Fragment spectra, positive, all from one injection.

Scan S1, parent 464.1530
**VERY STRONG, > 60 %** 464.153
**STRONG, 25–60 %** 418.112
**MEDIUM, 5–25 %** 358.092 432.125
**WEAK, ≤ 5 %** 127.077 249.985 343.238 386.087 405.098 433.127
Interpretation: Losses from the precursor: CH4O to 432.125, C2H6O to 418.112. Elutes at 2.5 min.

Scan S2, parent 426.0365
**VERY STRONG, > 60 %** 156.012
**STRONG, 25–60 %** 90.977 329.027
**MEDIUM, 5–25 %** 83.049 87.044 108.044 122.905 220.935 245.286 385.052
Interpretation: Likely formula C15H15N5O4S3 ([M+H]+, ion C15H16N5O4S3+). A better scan would help confirm this. Elutes at 2.5 min.
Ranked candidates for C15H15N5O4S3 [M+H]+: Cc1nnc(NS(=O)(=O)c2ccc(NS(=O)(=O)c3ccc(N)cc3)cc2)s1 (in silico) 0.18 | none of these 0.82
Fragment ions: 156.012 = C6H6NO2S+ | 108.044 = C6H6NO+ | 87.044 = C4H7O2+ | 83.049 = C5H7O+

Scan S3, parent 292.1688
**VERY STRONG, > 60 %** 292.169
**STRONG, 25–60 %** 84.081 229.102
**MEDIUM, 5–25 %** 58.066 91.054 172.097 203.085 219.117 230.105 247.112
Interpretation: Likely formula C20H21NO ([M+H]+, ion C20H22NO+). Likely class: Dibenzocycloheptenes. Elutes at 2.5 min.
Fragment ions: 292.169 = C20H22NO+ (precursor) | 247.112 = C18H15O+ (loss of C2H7N) | 229.102 = C18H13+ (loss of C2H9NO) | 219.117 = C17H15+ (loss of C3H7NO) | 203.085 = C16H11+ (loss of C4H11NO) | 91.054 = C7H7+ | 84.081 = C5H10N+ | 58.066 = C3H8N+

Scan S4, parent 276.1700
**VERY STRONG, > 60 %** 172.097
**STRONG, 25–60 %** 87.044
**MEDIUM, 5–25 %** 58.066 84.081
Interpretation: Fragments with one fitting formula: 87.044 C4H7O2+, 84.081 C5H10N+, 58.066 C3H8N+. Elutes at 2.7 min.

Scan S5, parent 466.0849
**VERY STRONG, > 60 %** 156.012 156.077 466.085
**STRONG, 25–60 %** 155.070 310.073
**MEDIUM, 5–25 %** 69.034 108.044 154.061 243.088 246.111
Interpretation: [M+H]+ of C18H19N5O6S2, probably COc1cc(NS(=O)(=O)c2ccc(NS(=O)(=O)c3ccc(N)cc3)cc2)nc(OC)n1. Elutes at 2.8 min.
Ranked candidates for C18H19N5O6S2 [M+H]+: COc1cc(NS(=O)(=O)c2ccc(NS(=O)(=O)c3ccc(N)cc3)cc2)nc(OC)n1 0.74 | none of these 0.26
Fragment ions: 466.085 = C18H20N5O6S2+ (precursor) | 156.077 = C6H10N3O2+ (piece *Nc1cc(OC)nc(OC)n1) | 156.012 = C6H6NO2S+ (piece *S(=O)(=O)c1ccc(N)cc1) | 155.070 = C8H11O3+ | 154.061 = C6H8N3O2+ (piece *Nc1cc(OC)nc(OC)n1) | 108.044 = C6H6NO+ | 69.034 = C4H5O+

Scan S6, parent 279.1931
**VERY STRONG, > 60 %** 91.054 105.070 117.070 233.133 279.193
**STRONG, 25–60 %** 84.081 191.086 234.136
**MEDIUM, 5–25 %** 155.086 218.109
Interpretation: Fragments with one fitting formula: 84.081 C5H10N+. Possible markers: 84.081 (lysine or pipecolate immonium). Elutes at 2.9 min.

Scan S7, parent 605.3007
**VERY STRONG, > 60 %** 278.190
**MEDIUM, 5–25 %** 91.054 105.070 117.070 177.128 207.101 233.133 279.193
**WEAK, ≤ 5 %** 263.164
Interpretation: Fragments with one fitting formula: 117.070 C9H9+, 105.070 C8H9+, 91.054 C7H7+. Elutes at 2.9 min.

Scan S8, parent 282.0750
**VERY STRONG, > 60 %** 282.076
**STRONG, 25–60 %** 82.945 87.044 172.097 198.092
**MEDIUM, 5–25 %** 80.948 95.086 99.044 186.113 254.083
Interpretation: Fragments with one fitting formula: 95.086 C7H11+, 87.044 C4H7O2+. Elutes at 2.9 min.

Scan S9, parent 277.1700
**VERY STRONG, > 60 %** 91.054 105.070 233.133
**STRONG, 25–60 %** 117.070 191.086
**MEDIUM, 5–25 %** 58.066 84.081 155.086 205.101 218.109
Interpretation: Ion formula probably C19H21N2+. Elutes at 3.0 min.
Fragment ions: 233.133 = C18H17+ (loss of CH4N2) | 218.109 = C17H14+• | 205.101 = C16H13+ (loss of C3H8N2) | 191.086 = C15H11+ (loss of C4H10N2) | 155.086 = C12H11+ (loss of C7H10N2) | 117.070 = C9H9+ (loss of C10H12N2) | 105.070 = C8H9+ (loss of C11H12N2) | 91.054 = C7H7+ (loss of C12H14N2) | 84.081 = C5H10N+ (loss of C14H11N) | 58.066 = C3H8N+

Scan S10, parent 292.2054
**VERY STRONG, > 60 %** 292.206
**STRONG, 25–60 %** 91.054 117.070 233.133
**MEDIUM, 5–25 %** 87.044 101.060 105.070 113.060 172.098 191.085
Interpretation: Likely formula C21H25N ([M+H]+, ion C21H26N+). Elutes at 3.0 min.
Ranked candidates: CC(C)NCCC=C1c2ccccc2CCc2ccccc21 as [M+H]+ 0.33 | CCN(C)CCC=C1c2ccccc2CCc2ccccc21 as [M+H]+ 0.25 | C[N+](C)(C)CCC=C1c2ccccc2CCc2ccccc21 as [M]+ 0.04 | none of these 0.38
Fragment ions: 292.206 = C21H26N+ (precursor) | 233.133 = C18H17+ (loss of C3H9N) | 191.085 = C15H11+ (loss of C6H15N) | 117.070 = C9H9+ (loss of C12H17N) | 105.070 = C8H9+ (loss of C13H17N) | 91.054 = C7H7+

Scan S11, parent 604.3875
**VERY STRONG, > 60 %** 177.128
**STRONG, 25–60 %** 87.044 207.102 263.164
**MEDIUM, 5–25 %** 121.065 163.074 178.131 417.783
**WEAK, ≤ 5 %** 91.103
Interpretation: [M+NH4]+ of C34H50O8, probably Cc1cc(CCC(=O)OCCOCCOCCOC(=O)CCc2cc(C)c(O)c(C(C)(C)C)c2)cc(C(C)(C)C)c1O. Likely class: Benzene and substituted derivatives. Elutes at 3.0 min.
Ranked candidates for C34H50O8 [M+NH4]+: Cc1cc(CCC(=O)OCCOCCOCCOC(=O)CCc2cc(C)c(O)c(C(C)(C)C)c2)cc(C(C)(C)C)c1O 0.84 | none of these 0.16
Fragment ions: 263.164 = C16H23O3+ (piece *CCOC(=O)CCc1cc(C)c(O)c(C(C)(C)C)c1) | 207.102 = C12H15O3+ | 177.128 = C12H17O+ (piece *Cc1cc(C)c(O)c(C(C)(C)C)c1) | 121.065 = C8H9O+ | 87.044 = C4H7O2+

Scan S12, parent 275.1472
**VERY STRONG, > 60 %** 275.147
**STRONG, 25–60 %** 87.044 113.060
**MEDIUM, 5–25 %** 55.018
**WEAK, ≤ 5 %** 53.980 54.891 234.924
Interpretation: Candidate ion formulas, none certain: C13H23O6+ (74% of fragment height). Fragments with one fitting formula: 87.044 C4H7O2+, 55.018 C3H3O+. Elutes at 3.1 min.

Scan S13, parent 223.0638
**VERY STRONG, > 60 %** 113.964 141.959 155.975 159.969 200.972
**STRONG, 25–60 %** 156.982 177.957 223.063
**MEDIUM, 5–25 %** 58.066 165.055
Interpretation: Likely inorganic or metal-containing ion. A better scan would help confirm this. Elutes at 3.2 min.

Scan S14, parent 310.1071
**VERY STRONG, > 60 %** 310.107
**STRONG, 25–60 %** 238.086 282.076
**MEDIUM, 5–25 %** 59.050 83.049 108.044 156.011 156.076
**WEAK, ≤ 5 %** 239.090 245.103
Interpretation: Ion formula probably C18H16NO4+. Elutes at 3.2 min.
Ranked candidates for C18H15NO4 [M+H]+: ethyl 4-(1,3-dioxo-4H-isoquinolin-2-yl)benzoate, CCOC(=O)c1ccc(N2C(=O)Cc3ccccc3C2=O)cc1 0.07 | ethyl 4-[(2-oxochromen-4-yl)amino]benzoate, CCOC(=O)c1ccc(Nc2cc(=O)oc3ccccc23)cc1 0.03 | none of these 0.90
Fragment ions: 310.107 = C18H16NO4+ (precursor) | 282.076 = C16H12NO4+ (loss of C2H4) | 238.086 = C15H12NO2+ (loss of C3H4O2) | 108.044 = C6H6NO+ | 83.049 = C5H7O+ | 59.050 = C3H7O+

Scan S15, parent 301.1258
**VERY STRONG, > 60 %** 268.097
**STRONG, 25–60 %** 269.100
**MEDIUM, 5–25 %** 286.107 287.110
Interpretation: Likely formula C17H17NO4 ([M+H]+, ion C17H18NO4+). What was isolated is the M+1 isotope of that ion. Elutes at 3.3 min.

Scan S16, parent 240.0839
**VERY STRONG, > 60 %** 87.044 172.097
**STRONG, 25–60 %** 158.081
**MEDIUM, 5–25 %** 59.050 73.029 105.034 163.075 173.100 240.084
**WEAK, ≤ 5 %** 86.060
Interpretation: Likely formula C9H15NO5 ([M+Na]+, ion C9H15NNaO5+). Another ion of the same compound would help confirm this. Elutes at 3.3 min.
Fragment ions: 240.084 = C9H15NNaO5+ (precursor) | 172.097 = C8H14NO3+ (loss of CHNaO2) | 158.081 = C7H12NO3+ (loss of C2H3NaO2) | 105.034 = C7H5O+ (loss of C2H10NNaO4) | 87.044 = C4H7O2+ (loss of C5H8NNaO3) | 86.060 = C4H8NO+ (loss of C5H7NaO4) | 73.029 = C3H5O2+ (loss of C6H10NNaO3) | 59.050 = C3H7O+ (loss of C6H8NNaO4)

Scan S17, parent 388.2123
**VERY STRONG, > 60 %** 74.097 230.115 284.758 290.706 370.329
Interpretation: Ion formula probably C22H30NO5+. Elutes at 3.4 min.

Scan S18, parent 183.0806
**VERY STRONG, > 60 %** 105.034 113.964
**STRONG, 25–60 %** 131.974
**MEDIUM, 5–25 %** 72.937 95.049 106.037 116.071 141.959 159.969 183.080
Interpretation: Best structure, with high confidence: Benzophenone, O=C(c1ccccc1)c1ccccc1 (C13H10O, [M+H]+). Some main peaks are unassigned, so the spectrum may be mixed. Elutes at 3.4 min.

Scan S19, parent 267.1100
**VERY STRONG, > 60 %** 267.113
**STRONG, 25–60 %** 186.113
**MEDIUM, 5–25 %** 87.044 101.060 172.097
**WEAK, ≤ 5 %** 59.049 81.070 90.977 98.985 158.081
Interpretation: Fragments with one fitting formula: 87.044 C4H7O2+, 81.070 C6H9+, 59.049 C3H7O+. Elutes at 3.4 min.

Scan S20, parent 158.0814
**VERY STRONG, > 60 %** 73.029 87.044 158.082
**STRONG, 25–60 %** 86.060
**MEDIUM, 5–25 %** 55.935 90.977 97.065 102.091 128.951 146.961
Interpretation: Ion formula probably C7H12NO3+. Elutes at 3.4 min.
Fragment ions: 158.082 = C7H12NO3+ (precursor) | 102.091 = C5H12NO+ (loss of C2O2) | 97.065 = C6H9O+ (loss of CH3NO2) | 87.044 = C4H7O2+ (loss of C3H5NO) | 86.060 = C4H8NO+ (loss of C3H4O2) | 73.029 = C3H5O2+ (loss of C4H7NO)

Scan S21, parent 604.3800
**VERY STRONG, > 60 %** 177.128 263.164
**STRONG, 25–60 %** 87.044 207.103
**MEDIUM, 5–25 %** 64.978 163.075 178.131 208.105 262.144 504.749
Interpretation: [M+NH4]+ of C34H50O8, probably Cc1cc(CCC(=O)OCCOCCOCCOC(=O)CCc2cc(C)c(O)c(C(C)(C)C)c2)cc(C(C)(C)C)c1O. Elutes at 3.4 min.
Ranked candidates for C34H50O8 [M+NH4]+: Cc1cc(CCC(=O)OCCOCCOCCOC(=O)CCc2cc(C)c(O)c(C(C)(C)C)c2)cc(C(C)(C)C)c1O 0.84 | none of these 0.16
Fragment ions: 263.164 = C16H23O3+ (piece *CCOC(=O)CCc1cc(C)c(O)c(C(C)(C)C)c1) | 262.144 = C15H20NO3+ | 207.103 = C12H15O3+ | 177.128 = C12H17O+ (piece *Cc1cc(C)c(O)c(C(C)(C)C)c1) | 163.075 = C10H11O2+ | 87.044 = C4H7O2+

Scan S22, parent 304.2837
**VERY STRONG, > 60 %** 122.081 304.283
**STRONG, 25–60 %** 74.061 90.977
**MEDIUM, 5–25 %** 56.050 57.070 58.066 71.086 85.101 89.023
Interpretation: Likely formula C17H37NO3 ([M+H]+, ion C17H38NO3+). A better scan would help confirm this. Elutes at 3.4 min.
Ranked candidates for C17H37NO3 [M+H]+: N,N-bis(2-hydroxyethyl)tridecan-1-amine oxide, CCCCCCCCCCCCC[N+]([O-])(CCO)CCO 0.40 | none of these 0.60
Fragment ions: 304.283 = C17H38NO3+ (precursor) | 122.081 = C4H12NO3+ (loss of C13H26) | 89.023 = C3H5O3+ | 85.101 = C6H13+ | 74.061 = C3H8NO+ | 71.086 = C5H11+ | 58.066 = C3H8N+ | 57.070 = C4H9+ | 56.050 = C3H6N+

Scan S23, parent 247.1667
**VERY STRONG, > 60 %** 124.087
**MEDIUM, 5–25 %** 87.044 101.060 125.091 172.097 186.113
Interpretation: Ion formula probably C12H19N6+. The call may need more than this one scan. Elutes at 3.5 min.
Fragment ions: 124.087 = C6H10N3+ (loss of C6H9N3)

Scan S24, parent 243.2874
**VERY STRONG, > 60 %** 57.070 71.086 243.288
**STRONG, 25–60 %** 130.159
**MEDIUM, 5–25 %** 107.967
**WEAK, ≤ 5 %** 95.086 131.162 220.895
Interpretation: Ion formula probably C16H36N+. What was isolated is the M+1 isotope of that ion. Elutes at 3.5 min.

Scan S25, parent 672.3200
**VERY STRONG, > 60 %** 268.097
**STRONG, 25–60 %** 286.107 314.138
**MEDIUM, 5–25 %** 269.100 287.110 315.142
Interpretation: Ion formula probably C30H51NNaO14+. Another ion of the same compound would help confirm this. Elutes at 3.5 min.
Fragment ions: 268.097 = C16H14NO3+

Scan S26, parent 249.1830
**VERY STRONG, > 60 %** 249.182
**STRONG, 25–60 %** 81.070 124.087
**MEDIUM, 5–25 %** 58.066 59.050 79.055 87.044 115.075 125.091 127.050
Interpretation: Fragments with one fitting formula: 87.044 C4H7O2+, 81.070 C6H9+, 59.050 C3H7O+, 58.066 C3H8N+. Elutes at 3.7 min.

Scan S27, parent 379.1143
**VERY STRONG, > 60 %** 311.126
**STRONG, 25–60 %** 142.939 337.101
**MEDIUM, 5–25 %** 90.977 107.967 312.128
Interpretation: Likely formula C20H20O6 ([M+Na]+, ion C20H20NaO6+). A better scan would help confirm this. Elutes at 3.8 min.

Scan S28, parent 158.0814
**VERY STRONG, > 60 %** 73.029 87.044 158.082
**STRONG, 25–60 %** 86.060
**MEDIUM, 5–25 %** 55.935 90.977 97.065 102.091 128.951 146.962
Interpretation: Ion formula probably C7H12NO3+. Elutes at 3.8 min.
Fragment ions: 158.082 = C7H12NO3+ (precursor) | 102.091 = C5H12NO+ (loss of C2O2) | 97.065 = C6H9O+ (loss of CH3NO2) | 87.044 = C4H7O2+ (loss of C3H5NO) | 86.060 = C4H8NO+ (loss of C3H4O2) | 73.029 = C3H5O2+ (loss of C4H7NO)

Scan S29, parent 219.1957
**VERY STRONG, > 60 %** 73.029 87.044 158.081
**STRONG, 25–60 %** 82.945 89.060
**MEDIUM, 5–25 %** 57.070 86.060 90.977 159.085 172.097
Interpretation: The ion is C12H27O3+. A better scan would help confirm this. Elutes at 3.8 min.

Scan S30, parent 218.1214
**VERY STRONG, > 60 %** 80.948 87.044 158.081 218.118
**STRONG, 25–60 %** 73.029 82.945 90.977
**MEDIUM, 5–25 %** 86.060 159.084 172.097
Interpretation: Fragments with one fitting formula: 87.044 C4H7O2+, 86.060 C4H8NO+, 73.029 C3H5O2+. Elutes at 3.9 min.

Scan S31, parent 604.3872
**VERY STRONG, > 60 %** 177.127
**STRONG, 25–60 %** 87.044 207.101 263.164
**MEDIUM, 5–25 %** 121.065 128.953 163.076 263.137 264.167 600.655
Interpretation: [M+NH4]+ of C34H50O8, probably Cc1cc(CCC(=O)OCCOCCOCCOC(=O)CCc2cc(C)c(O)c(C(C)(C)C)c2)cc(C(C)(C)C)c1O. Elutes at 4.0 min.
Ranked candidates for C34H50O8 [M+NH4]+: Cc1cc(CCC(=O)OCCOCCOCCOC(=O)CCc2cc(C)c(O)c(C(C)(C)C)c2)cc(C(C)(C)C)c1O 0.83 | none of these 0.17
Fragment ions: 263.164 = C16H23O3+ (piece *CCOC(=O)CCc1cc(C)c(O)c(C(C)(C)C)c1) | 207.101 = C12H15O3+ | 177.127 = C12H17O+ (piece *Cc1cc(C)c(O)c(C(C)(C)C)c1) | 163.076 = C10H11O2+ | 121.065 = C8H9O+ | 87.044 = C4H7O2+

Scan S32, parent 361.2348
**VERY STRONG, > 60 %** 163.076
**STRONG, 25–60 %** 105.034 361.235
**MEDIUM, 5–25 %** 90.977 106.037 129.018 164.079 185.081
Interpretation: Ion formula probably C20H34NaO4+. Elutes at 4.2 min.
Fragment ions: 361.235 = C20H34NaO4+ (precursor) | 185.081 = C9H13O4+ (loss of C11H21Na) | 163.076 = C10H11O2+ (loss of C10H23NaO2) | 129.018 = C5H5O4+ | 105.034 = C7H5O+

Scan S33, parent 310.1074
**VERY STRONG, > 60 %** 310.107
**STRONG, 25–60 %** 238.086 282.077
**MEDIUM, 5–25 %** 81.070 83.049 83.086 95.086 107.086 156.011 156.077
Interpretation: Ion formula probably C18H16NO4+. Elutes at 4.2 min.
Ranked candidates for C18H15NO4 [M+H]+: ethyl 4-(1,3-dioxo-4H-isoquinolin-2-yl)benzoate, CCOC(=O)c1ccc(N2C(=O)Cc3ccccc3C2=O)cc1 0.25 | none of these 0.75
Fragment ions: 310.107 = C18H16NO4+ (precursor) | 282.077 = C16H12NO4+ (loss of C2H4) | 238.086 = C15H12NO2+ (loss of C3H4O2) | 107.086 = C8H11+ | 83.049 = C5H7O+ | 81.070 = C6H9+

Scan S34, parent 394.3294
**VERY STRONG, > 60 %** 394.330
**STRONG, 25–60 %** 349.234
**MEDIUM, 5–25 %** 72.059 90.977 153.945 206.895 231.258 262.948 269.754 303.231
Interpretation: The ion is C22H45NNaO3+. Another ion of the same compound would help confirm this. Elutes at 4.3 min.

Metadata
Source: Homo sapiens
Instrument: Q Exactive
Run type: standard
Extract: ethanol-water (9:1)
Method: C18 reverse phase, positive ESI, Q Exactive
Tags: SEED, untargeted metabolomics, fecal
